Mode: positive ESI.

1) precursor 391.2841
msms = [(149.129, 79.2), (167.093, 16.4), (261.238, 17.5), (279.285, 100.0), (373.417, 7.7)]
Best ion formula, uncertain: C24H39O4+. This scan alone may not settle the call. Much of the strong signal is not assigned to this ion. It comes off at 78.9 min.

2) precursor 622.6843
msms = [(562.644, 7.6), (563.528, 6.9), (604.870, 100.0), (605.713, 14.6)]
Best ion formula, uncertain: C42H88NO+. This scan alone may not settle the call. It comes off at 78.9 min.

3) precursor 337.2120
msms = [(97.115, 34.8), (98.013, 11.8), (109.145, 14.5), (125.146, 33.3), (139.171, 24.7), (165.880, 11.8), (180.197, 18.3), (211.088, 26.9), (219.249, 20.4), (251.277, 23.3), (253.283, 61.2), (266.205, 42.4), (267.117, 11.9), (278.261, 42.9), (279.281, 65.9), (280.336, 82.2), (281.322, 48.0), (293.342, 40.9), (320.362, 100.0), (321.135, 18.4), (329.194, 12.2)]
Best ion formula, uncertain: C18H29N2O4+. Much of the strong signal is not assigned to this ion. It comes off at 79.0 min.

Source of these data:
Organism or sample type: Homo sapiens
Acquired on: LTQ Orbitrap Velos
Study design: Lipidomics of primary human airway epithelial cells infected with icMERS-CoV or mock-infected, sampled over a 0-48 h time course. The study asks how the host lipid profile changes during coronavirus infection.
Material: primary human airway epithelial cells
Time: 36 h
Method: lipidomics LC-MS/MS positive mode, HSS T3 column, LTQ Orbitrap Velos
Treatment: mock infection
Data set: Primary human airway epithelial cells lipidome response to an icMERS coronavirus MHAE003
